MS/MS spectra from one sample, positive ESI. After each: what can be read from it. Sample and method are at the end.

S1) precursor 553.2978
(89.0589 47) <C4H9O2+>
(133.0844 51) <C6H13O3+>
(143.0789 74)
(155.0810 75) <C7H11N2O2+>
(171.0751 235) <C7H11N2O3+>
(173.0882 58)
(183.1473 184) <C10H19N2O+>
(211.1418 39) <C11H19N2O2+>
(240.1682 26) <C12H22N3O2+>
(268.1281 80)
(268.1651 57)
(296.1624 30) <C19H22NO2+>
(353.2178 160)
(354.2169 30)
(371.2256 99)
(381.2128 44)
(382.2219 30) <C20H32NO6+>
(383.2316 59)
(393.2077 135)
(394.2122 30)
(410.2410 74)
(438.2305 65) <C20H32N5O6+>
(440.2465 29) <C20H34N5O6+>
(473.1946 51)
(539.2395 89)
(550.2291 30)
(550.3057 34)
(553.2985 999) <C25H41N6O8+ (precursor)>
Assignment: Likely formula C25H40N6O8 ([M+H]+, ion C25H41N6O8+). RT = 2.6 min

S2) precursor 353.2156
(87.0436 118) <C4H7O2+>
(89.0595 999) <C4H9O2+>
(103.0729 144) <C5H11O2+>
(133.0845 695) <C6H13O3+>
(134.0881 74)
(135.0899 77)
(141.0643 93)
(151.0935 51) <C6H15O4+>
(161.1231 93)
(167.1378 90)
(177.1142 144)
(187.0208 99)
(205.1033 70) <C9H17O5+>
(275.1097 61)
Assignment: Ion formula C16H33O8+; adduct and structure open. RT = 2.7 min.
Chance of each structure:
Octaethylene glycol, OCCOCCOCCOCCOCCOCCOCCOCCO as [M+H-H2O]+ (0.40)
1,4,7,10,13,16,19,22-octaoxacyclotetracosane, C1COCCOCCOCCOCCOCCOCCOCCO1 as [M+H]+ (0.39)
something else (0.21)

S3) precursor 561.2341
(87.0445 50) <C4H7O2+>
(89.0586 191) <C4H9O2+>
(103.0380 261) <C4H7O3+>
(131.0660 44)
(133.0836 166) <C6H13O3+>
(145.0602 34)
(147.0623 56) <C6H11O4+>
(189.0797 52)
(198.1485 34)
(217.1118 44)
(228.1089 35)
(235.1132 41) <C10H19O6+>
(339.2006 39) <C15H31O8+>
(367.1994 42)
(371.2316 117)
(381.0458 34) <C9H17O16+>
(385.2052 819) <C16H33O10+>
(386.2117 156)
(393.1628 44)
(463.2463 36)
(481.2619 374)
(482.2653 109)
(497.2118 34)
(543.2166 108)
(545.2656 52)
(549.2971 40)
(558.2948 34)
(561.2291 999) <C22H41O16+ (precursor)>
Assignment: Ion formula probably C22H41O16+. This ion alone may not settle the call. RT = 2.6 min

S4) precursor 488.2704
(86.0926 26)
(89.0583 104) <C4H9O2+>
(132.0639 46) <C5H10NO3+>
(133.0839 78) <C6H13O3+>
(143.1180 46)
(159.1101 34)
(175.0996 29)
(198.0337 33)
(223.0932 28) <C12H15O4+>
(240.1290 29)
(258.1483 42) <C16H20NO2+>
(299.1661 30) <C12H27O8+>
(311.2231 27) <C18H31O4+>
(318.1627 29)
(327.1974 140) <C14H31O8+>
(328.2065 29) <C17H30NO5+>
(339.1627 32) <C14H27O9+>
(339.2008 53) <C15H31O8+>
(357.2093 48) <C15H33O9+>
(393.2154 34)
(407.1877 210) <C18H31O10+>
(408.1853 41) <C17H30NO10+>
(409.1776 30)
(442.2604 80) <C19H40NO10+>
(443.2570 46)
(472.1252 30)
(486.1179 72)
(488.2685 999) <C20H42NO12+ (precursor)>
Assignment: Ion formula probably C20H42NO12+. This ion alone may not settle the call. RT = 2.5 min

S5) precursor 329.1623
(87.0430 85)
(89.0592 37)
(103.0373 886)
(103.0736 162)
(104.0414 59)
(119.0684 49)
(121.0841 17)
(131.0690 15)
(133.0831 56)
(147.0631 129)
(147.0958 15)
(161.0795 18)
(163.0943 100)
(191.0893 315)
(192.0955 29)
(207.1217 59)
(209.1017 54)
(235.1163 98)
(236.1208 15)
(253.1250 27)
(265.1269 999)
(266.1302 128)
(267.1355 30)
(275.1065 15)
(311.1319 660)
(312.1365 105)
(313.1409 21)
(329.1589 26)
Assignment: Fragments with one fitting formula: 103.0373 C4H7O3+, 87.0430 C4H7O2+. Formula: undetermined. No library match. RT = 2.4 min

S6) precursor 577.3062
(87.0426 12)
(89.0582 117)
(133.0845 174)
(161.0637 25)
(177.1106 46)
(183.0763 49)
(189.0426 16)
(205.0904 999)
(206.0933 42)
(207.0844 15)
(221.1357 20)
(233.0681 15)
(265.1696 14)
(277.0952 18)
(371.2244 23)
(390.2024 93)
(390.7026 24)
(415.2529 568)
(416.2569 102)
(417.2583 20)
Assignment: Ion formula probably C24H49O15+. A better scan would help confirm this. Much of the strong signal is not assigned to this ion. RT = 2.6 min

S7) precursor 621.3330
(89.0591 259) <C4H9O2+>
(133.0841 312) <C6H13O3+>
(134.0881 32)
(177.1110 106) <C8H17O4+>
(186.9635 18)
(205.0896 20)
(221.1362 50) <C10H21O5+>
(227.1038 241) <C15H15O2+>
(243.9412 17)
(245.9352 22)
(246.9186 18)
(247.9341 26)
(265.1631 16)
(267.9405 20)
(269.9332 17)
(329.9600 17)
(331.9531 33)
(351.9588 18)
(393.9660 25)
(413.9752 23)
(415.2563 33)
(459.2794 999) <C20H43O11+>
(460.2837 212)
(461.2824 43)
(475.9904 23)
(477.9867 34)
(540.0079 69)
(558.0169 42)
Assignment: Likely formula C26H52O16 ([M+H]+, ion C26H53O16+). RT = 2.7 min.
Chance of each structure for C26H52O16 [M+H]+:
OCCOCCOCCOCCOCCOCCOCCOCCOCCOCCOC1OC(CO)C(O)C(O)C1O (in silico) (0.07)
OCCOCCOCCOCCOCCOCCOCCOCCOCCOCCOCC1OC(O)C(O)C(O)C1O (0.03)
something else (0.90)

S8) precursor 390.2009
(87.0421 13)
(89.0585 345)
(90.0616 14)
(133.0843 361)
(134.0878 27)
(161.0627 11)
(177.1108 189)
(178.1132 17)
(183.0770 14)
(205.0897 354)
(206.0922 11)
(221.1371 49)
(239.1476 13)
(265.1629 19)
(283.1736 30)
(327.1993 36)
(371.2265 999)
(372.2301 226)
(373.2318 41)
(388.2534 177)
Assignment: Ion formula probably C20H28N3O5+. This ion alone may not settle the call. Much of the strong signal is not assigned to this ion. RT = 2.7 min

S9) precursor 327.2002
(84.0781 26)
(86.0554 29)
(86.0915 33)
(89.0587 948) <C4H9O2+>
(90.0628 66)
(107.0686 62) <C4H11O3+>
(110.9740 40)
(132.0658 47)
(133.0451 23)
(133.0845 854) <C6H13O3+>
(140.0617 32)
(169.9008 22)
(177.1098 378) <C8H17O4+>
(191.1804 30)
(193.1331 31)
(195.1083 33)
(221.1336 88)
(222.0215 33)
(222.1503 36)
(239.1512 126)
(240.1113 27)
(255.1086 26)
(257.0805 28)
(265.1673 62)
(269.0845 22)
(283.1660 93)
(284.1656 32)
(327.1987 999) <C14H31O8+ (precursor)>
Assignment: Tentatively heptaethylene glycol, OCCOCCOCCOCCOCCOCCOCCO (C14H30O8, [M+H]+). This ion alone may not settle the call. RT = 2.7 min

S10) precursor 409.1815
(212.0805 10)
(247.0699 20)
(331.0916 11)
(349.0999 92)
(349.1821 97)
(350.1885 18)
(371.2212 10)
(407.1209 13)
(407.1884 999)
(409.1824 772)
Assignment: Ion formula C16H34KO9+; adduct and structure open. This ion alone may not settle the call. Much of the strong signal is not assigned to this ion. RT = 2.7 min

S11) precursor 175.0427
(86.0937 15)
(100.9885 20)
(104.0265 22)
(106.9996 20)
(107.0164 71) <C3H7O2S+>
(110.0318 23)
(111.0190 15)
(114.0530 14)
(114.9705 18)
(124.0316 25)
(126.0425 29)
(127.0429 25)
(132.0408 20)
(132.0998 20)
(132.9771 16)
(133.0117 55)
(133.0314 105) <C5H9O2S+>
(137.0374 16)
(141.9760 15)
(142.0399 76)
(143.0754 14)
(146.0403 311)
(147.0420 20)
(155.0455 233)
(156.0469 18)
(159.0284 16)
(163.0244 39)
(175.0419 999) <C7H11O3S+ (precursor)>
Assignment: Ion formula probably C7H11O3S+. This ion alone may not settle the call. RT = 2.4 min

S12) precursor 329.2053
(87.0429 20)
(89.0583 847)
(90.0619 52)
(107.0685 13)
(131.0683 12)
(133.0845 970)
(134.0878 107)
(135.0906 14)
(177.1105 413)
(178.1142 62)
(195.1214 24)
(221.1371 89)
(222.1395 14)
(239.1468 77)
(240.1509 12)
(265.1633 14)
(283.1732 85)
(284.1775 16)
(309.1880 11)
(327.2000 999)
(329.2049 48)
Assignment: Tentatively heptaethylene glycol, OCCOCCOCCOCCOCCOCCOCCO (C14H30O8, [M+H]+). The selected precursor is its M+2 isotope peak. RT = 2.5 min

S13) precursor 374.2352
(87.0427 37)
(89.0584 999) <C4H9O2+>
(90.0620 296)
(91.0636 41)
(107.0686 18)
(131.0691 14)
(133.0844 852) <C6H13O3+>
(134.0878 454)
(135.0902 67)
(177.1108 343) <C8H17O4+>
(178.1142 297)
(179.1160 63)
(221.1365 64)
(222.1405 70)
(239.1477 13)
(240.1512 29)
(265.1628 15)
(266.1662 33)
(283.1726 23)
(284.1773 54)
(285.1786 14)
(327.2002 18)
(328.2031 85)
(329.2050 22)
(354.2181 12)
(371.2272 58)
(372.2303 967)
(374.2348 34)
Assignment: Likely formula C15H32O9 ([M+NH4]+, ion C15H36NO9+). A better scan would help confirm this. RT = 2.6 min

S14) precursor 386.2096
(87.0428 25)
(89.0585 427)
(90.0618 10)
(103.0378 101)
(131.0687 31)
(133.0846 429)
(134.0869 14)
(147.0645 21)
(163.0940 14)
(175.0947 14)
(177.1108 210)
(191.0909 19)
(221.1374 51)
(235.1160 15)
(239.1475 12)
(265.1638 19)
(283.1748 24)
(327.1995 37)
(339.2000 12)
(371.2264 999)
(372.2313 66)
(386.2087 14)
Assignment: Probably not a sample metabolite as such: magnesium adduct ion, MgC13H34N2O9+. A better scan would help confirm this. RT = 2.7 min

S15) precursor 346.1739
(87.0430 11)
(89.0584 404)
(90.0614 28)
(133.0844 444)
(134.0878 40)
(161.0634 25)
(177.1104 190)
(178.1139 25)
(183.0769 375) <C8H11N2O3+>
(221.1367 47)
(239.1482 34)
(283.1744 46)
(327.1999 999)
(328.2034 298)
(329.2067 44)
(344.2279 64)
Assignment: Likely formula C18H23N3O4 ([M+H]+, ion C18H24N3O4+). Likely class: Carboxylic acids and derivatives. A better scan would help confirm this. RT = 2.5 min

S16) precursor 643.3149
(89.0586 11) <C4H9O2+>
(133.0841 27) <C6H13O3+>
(134.0889 6)
(156.0091 8)
(177.1081 7)
(271.0290 8) <C7H11O11+>
(330.1453 6)
(371.2269 83) <C16H35O9+>
(372.2320 17)
(481.2618 107)
(482.2669 32)
(483.2628 6)
(640.3148 5)
(640.3644 12)
(641.3079 6)
(643.3147 999)
Assignment: Likely formula C26H52O16 ([M+Na]+, ion C26H52NaO16+). A better scan would help confirm this. RT = 2.7 min.
Chance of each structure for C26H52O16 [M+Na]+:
OCCOCCOCCOCCOCCOCCOCCOCCOCCOCCOC1OC(CO)C(O)C(O)C1O (in silico) (0.10)
OCCOCCOCCOCCOCCOCCOCCOCCOCCOCCOCC1OC(O)C(O)C(O)C1O (0.03)
something else (0.87)

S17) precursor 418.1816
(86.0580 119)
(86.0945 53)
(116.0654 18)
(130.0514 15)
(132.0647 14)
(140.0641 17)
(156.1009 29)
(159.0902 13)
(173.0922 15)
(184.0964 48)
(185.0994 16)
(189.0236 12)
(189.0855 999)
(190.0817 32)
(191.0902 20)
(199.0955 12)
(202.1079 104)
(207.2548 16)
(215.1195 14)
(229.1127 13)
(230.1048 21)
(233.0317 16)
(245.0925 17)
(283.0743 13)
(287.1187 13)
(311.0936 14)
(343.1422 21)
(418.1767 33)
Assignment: Fragments with one fitting formula: 86.0945 C5H12N+, 86.0580 C4H8NO+. Formula: undetermined. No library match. RT = 2.4 min

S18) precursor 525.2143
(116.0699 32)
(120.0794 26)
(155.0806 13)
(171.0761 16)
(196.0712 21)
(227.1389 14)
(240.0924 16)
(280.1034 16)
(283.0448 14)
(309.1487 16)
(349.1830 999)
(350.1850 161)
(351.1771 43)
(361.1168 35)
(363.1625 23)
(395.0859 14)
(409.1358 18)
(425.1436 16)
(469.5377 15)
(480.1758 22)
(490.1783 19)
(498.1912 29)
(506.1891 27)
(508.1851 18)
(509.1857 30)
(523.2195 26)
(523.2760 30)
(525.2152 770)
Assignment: Likely formula C20H38O14 ([M+Na]+, ion C20H38NaO14+). A better scan would help confirm this. RT = 2.4 min.
Chance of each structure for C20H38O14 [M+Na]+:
O=C(O)C1OC(OCCOCCOCCOCCOCCOCCOCCO)C(O)C(O)C1O (in silico) (0.12)
something else (0.88)

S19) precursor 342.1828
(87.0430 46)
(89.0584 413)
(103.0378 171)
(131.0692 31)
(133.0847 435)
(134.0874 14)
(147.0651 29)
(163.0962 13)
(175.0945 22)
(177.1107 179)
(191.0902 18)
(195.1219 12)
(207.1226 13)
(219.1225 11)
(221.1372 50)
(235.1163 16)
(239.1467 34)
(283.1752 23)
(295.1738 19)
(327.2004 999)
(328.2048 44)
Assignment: Probably not a sample metabolite as such: magnesium adduct ion, MgC18H28N3S+. RT = 2.5 min

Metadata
Organism or sample type: Homo sapiens
MS platform: maXis impact HD
Preparation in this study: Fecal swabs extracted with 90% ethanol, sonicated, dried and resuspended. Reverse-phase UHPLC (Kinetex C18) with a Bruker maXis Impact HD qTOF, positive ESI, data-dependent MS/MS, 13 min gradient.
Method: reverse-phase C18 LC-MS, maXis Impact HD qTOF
Material: stool (fecal swab)
Extract: 90% ethanol-water
Dataset: American Gut Phase 1 - Metabolomics
Keywords: human, stool, fecal, metabolome
Accession: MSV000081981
